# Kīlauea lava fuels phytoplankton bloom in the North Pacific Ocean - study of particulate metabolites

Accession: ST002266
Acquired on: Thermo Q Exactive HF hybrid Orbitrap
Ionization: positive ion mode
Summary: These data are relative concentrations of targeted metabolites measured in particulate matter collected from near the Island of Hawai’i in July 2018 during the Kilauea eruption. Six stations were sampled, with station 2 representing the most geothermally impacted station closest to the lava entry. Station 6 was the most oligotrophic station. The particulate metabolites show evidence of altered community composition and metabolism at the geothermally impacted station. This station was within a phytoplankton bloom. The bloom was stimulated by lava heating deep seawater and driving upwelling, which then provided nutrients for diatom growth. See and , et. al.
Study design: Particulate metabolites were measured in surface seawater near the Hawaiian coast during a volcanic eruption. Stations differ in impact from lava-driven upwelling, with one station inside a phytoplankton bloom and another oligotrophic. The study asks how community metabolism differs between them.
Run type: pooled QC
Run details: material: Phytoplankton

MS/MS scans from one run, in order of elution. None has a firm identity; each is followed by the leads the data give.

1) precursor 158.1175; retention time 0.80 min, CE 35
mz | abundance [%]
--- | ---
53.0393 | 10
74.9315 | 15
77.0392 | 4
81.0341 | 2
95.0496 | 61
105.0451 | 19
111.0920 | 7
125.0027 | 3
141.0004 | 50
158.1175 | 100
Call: Ion formula C8H16NO2+; adduct and structure open. Another ion of the same compound would help confirm this. The spectrum may be mixed.

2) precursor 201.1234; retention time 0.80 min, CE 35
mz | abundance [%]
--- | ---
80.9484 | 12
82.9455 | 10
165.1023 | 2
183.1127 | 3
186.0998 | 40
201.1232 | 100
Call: C9H17N2O3+; most likely C9H16N2O3 as [M+H]+. No structure assigned.
Structure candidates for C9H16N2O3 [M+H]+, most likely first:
  CN=C1CC(O)(CO)CC(N)=C1OC (in silico), p=13%
  other, p=87%
Peak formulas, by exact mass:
  165.1023 C9H13N2O+ (2 H2O lost)
  183.1127 C9H15N2O2+ (H2O lost)
  201.1232 C9H17N2O3+ (precursor)

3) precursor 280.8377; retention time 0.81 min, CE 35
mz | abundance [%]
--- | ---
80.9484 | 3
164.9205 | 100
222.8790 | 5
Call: Likely inorganic or metal-containing ion.

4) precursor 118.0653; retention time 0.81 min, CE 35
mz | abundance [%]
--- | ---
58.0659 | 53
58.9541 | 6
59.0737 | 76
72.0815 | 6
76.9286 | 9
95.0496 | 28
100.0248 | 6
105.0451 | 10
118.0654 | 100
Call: Ion formula C8H8N+; adduct and structure open. The spectrum may be mixed.

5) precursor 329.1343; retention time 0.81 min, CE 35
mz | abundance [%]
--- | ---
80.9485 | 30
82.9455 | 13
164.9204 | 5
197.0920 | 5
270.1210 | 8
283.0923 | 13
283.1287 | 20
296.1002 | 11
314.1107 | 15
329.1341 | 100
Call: Ion formula C14H21N2O7+; adduct and structure open. Class: Carboxylic acids and derivatives.
Peak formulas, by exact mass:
  197.0920 C9H13N2O3+
  270.1210 C12H18N2O5+•
  283.0923 C12H15N2O6+ (C2H6O lost)
  283.1287 C13H19N2O5+ (CH2O2 lost)
  296.1002 C13H16N2O6+•
  314.1107 C13H18N2O7+•
  329.1341 C14H21N2O7+ (precursor)

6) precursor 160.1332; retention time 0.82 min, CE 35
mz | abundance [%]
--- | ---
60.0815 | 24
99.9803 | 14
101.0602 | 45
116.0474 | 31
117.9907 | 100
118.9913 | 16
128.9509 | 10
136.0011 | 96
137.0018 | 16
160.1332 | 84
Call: Ion formula probably C8H18NO2+. Some main peaks are unassigned, so the spectrum may be mixed. The spectrum may be mixed.

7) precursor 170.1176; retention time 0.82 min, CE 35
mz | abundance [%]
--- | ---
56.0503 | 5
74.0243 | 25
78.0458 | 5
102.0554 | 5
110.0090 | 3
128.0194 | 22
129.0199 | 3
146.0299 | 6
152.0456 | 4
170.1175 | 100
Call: Ion formula probably C9H16NO2+.

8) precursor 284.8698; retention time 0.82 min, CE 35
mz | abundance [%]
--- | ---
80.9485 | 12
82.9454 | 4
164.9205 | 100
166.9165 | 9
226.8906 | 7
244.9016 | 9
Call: Likely inorganic or metal-containing ion. The spectrum may be mixed.

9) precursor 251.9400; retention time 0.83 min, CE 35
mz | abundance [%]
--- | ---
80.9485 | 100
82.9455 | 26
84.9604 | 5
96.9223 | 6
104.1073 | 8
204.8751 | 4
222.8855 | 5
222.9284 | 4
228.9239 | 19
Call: Likely inorganic or metal-containing ion.

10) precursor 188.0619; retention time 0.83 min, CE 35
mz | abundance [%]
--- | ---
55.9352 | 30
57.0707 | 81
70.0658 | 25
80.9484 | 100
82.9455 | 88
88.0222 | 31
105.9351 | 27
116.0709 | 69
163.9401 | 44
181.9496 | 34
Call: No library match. Formula: undetermined. The spectrum may be mixed.

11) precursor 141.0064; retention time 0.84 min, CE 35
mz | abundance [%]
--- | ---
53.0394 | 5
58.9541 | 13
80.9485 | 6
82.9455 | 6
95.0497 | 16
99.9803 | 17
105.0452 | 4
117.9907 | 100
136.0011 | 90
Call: Probably not a sample metabolite as such: magnesium adduct ion, MgC4H6N2Cl+. The spectrum may be mixed.

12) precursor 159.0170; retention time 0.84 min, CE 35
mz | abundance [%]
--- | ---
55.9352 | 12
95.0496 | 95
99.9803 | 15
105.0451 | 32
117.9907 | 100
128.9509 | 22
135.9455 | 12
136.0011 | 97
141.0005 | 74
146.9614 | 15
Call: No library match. Formula: undetermined.

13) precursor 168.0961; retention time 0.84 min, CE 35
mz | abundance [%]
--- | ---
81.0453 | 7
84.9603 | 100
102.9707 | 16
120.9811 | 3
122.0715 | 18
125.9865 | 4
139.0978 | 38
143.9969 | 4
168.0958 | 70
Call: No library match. Formula: undetermined.

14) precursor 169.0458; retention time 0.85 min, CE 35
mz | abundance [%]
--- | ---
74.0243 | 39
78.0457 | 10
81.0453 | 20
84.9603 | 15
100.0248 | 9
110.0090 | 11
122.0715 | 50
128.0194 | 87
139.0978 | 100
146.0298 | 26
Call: Probably not a sample metabolite as such: magnesium adduct ion, MgC5H9N2O3+. This scan alone may not settle the call. The spectrum may be mixed.

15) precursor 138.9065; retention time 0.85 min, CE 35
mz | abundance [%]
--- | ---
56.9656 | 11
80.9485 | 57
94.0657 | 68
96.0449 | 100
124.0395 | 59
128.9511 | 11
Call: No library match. Formula: undetermined. The spectrum may be mixed.

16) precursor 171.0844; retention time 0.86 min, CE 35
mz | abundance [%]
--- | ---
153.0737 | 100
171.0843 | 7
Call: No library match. Tentative formulas, best first: C9H15OS+ (55% of fragment height). Mass differences fit H2O to 153.0737.

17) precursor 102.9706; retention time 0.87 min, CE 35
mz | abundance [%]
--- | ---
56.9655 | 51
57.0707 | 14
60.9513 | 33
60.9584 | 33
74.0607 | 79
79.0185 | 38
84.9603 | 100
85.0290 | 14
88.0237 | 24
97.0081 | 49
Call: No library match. Formula: undetermined. Mass differences fit H2O to 84.9603, CH2O2 to 56.9655.

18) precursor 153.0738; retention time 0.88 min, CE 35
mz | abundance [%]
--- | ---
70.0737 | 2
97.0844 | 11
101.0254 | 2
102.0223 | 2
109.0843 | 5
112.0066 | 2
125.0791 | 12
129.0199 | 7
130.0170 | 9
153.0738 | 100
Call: Ion formula probably C8H10NO2+. The selected precursor is its M+1 isotope peak.

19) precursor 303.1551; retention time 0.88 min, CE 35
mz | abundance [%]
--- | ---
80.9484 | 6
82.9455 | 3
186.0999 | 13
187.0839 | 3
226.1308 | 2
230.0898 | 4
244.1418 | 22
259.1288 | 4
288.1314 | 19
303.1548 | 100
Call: Tentatively COC1=C(NCC(C)O)CC(O)(CO)CC1=NCC(=O)O or a related isomer (C13H22N2O6, [M+H]+). Class: Carboxylic acids and derivatives.
Structure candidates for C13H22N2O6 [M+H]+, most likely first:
  Palythinol, COC1=C(NC(C)CO)CC(O)(CO)CC1=NCC(=O)O, p=30%
  COC1=C(NCC(C)O)CC(O)(CO)CC1=NCC(=O)O, p=19%
  CN=C1CC(O)(CO)CC(NC(C(=O)O)C(C)O)=C1OC, p=9%
  other, p=42%
Peak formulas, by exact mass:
  230.0898 C9H14N2O5+•
  259.1288 C11H19N2O5+ (C2H4O lost)
  288.1314 C12H20N2O6+•
  303.1548 C13H23N2O6+ (precursor)

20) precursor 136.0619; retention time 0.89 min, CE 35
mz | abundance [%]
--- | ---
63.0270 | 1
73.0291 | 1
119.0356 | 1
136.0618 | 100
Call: Ion formula C5H6N5+; adduct and structure open. This scan alone may not settle the call.

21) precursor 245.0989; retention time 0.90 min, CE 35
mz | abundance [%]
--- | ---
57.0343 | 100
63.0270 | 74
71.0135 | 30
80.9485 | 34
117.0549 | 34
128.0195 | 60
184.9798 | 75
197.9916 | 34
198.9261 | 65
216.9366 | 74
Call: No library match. Formula: undetermined.

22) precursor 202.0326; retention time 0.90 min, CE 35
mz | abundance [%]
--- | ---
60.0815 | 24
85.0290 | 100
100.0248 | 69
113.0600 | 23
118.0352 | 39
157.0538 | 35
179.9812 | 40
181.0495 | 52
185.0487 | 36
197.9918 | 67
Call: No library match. Formula: undetermined. The spectrum may be mixed.

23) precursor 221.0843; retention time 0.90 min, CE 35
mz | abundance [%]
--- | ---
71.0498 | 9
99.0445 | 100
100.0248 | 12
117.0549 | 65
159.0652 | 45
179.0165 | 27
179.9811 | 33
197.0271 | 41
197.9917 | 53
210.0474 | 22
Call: Ion formula probably C9H17O4S+. This spectrum alone may not be enough to confirm it.
Structure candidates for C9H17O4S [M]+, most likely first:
  CC(=O)OC(CC[S+](C)C)CC(=O)O (in silico), p=6%
  CC(=O)OCC(C[S+](C)C)OC(C)=O (in silico), p=3%
  COC(=O)CC(C[S+](C)C)OC(C)=O (in silico), p=3%
  other, p=88%
Peak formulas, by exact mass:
  71.0498 C4H7O+
  99.0445 C5H7O2+
  117.0549 C5H9O3+
  159.0652 C7H11O4+ (C2H6S lost)

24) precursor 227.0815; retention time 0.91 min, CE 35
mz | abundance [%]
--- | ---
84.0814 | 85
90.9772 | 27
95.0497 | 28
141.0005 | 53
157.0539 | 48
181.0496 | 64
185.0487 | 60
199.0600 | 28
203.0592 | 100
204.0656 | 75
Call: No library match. Formula: undetermined.

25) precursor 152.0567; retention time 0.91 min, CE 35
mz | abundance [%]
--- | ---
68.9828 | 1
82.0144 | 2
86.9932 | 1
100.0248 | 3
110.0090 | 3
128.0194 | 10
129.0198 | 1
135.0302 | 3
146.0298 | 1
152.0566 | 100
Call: Ion formula C5H6N5O+; adduct and structure open. This scan alone may not settle the call.

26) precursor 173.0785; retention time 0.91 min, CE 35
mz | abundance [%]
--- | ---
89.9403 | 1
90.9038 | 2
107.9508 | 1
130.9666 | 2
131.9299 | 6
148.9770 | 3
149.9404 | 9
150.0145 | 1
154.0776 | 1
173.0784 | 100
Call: Likely inorganic or metal-containing ion.

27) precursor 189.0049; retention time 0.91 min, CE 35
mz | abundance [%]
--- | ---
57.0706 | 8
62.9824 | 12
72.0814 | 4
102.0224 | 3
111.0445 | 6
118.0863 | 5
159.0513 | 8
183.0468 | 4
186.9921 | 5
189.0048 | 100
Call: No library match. Formula: undetermined.

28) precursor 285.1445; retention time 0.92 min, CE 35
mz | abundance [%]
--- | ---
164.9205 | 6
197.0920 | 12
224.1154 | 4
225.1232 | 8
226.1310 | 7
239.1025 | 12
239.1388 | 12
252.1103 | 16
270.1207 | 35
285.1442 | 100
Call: [M+H]+ of C13H20N2O5, probably Palythene, CC=CNC1=C(OC)C(=NCC(=O)O)CC(O)(CO)C1. Class: Carboxylic acids and derivatives.
Structure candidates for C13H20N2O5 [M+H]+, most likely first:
  Palythene, CC=CNC1=C(OC)C(=NCC(=O)O)CC(O)(CO)C1, p=76%
  other, p=24%
Peak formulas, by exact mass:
  197.0920 C9H13N2O3+ (C4H8O2 lost)
  224.1154 C11H16N2O3+•
  225.1232 C11H17N2O3+ (*N=C1CC(O)(CO)CC(NC=CC)=C1OC)
  226.1310 C11H18N2O3+•
  239.1025 C11H15N2O4+ (C2H6O lost)
  239.1388 C12H19N2O3+ (CH2O2 lost)
  252.1103 C12H16N2O4+•
  270.1207 C12H18N2O5+•
  285.1442 C13H21N2O5+ (precursor)

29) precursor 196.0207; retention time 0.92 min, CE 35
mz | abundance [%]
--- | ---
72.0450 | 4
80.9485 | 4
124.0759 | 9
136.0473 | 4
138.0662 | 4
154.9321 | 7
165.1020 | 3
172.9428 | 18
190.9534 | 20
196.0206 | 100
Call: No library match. Formula: undetermined. The spectrum may be mixed.

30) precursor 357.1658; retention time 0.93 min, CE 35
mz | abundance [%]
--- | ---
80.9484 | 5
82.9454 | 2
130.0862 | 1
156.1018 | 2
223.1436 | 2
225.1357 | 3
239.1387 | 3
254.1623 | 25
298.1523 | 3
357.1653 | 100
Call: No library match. Tentative formulas, best first: C16H25N2O7+ (68% of fragment height).

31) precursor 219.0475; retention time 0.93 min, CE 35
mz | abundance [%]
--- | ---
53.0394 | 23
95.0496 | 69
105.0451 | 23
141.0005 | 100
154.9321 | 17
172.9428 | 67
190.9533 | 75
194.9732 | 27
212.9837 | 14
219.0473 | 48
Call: Best structure, with high confidence: Diphenylsulfone, O=S(=O)(c1ccccc1)c1ccccc1 (C12H10O2S, [M+H]+). The spectrum may be mixed.

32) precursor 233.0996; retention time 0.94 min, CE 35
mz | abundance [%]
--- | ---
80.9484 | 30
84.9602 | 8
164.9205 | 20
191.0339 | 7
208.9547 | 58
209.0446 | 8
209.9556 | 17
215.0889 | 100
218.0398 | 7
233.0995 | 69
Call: Ion formula probably C8H18NaO6+.

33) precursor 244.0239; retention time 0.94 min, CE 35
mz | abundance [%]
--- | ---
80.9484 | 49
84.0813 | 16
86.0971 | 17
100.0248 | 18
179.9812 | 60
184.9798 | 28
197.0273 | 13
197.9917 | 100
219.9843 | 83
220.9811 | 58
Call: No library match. Formula: undetermined.

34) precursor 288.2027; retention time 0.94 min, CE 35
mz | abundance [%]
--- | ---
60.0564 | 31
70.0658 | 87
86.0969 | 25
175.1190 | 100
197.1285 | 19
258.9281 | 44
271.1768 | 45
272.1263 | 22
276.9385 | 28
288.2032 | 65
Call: Tentatively isoleucylarginine, CCC(C)C(N)C(=O)NC(CCCN=C(N)N)C(=O)O or a related isomer (C12H25N5O3, [M+H]+). Class: Carboxylic acids and derivatives.
Peak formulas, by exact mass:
  70.0658 C4H8N+
  86.0969 C5H12N+
  175.1190 C6H15N4O2+
  197.1285 C10H17N2O2+ (C2H9N3O lost)
  271.1768 C12H23N4O3+ (NH3 lost)
  288.2032 C12H26N5O3+ (precursor)
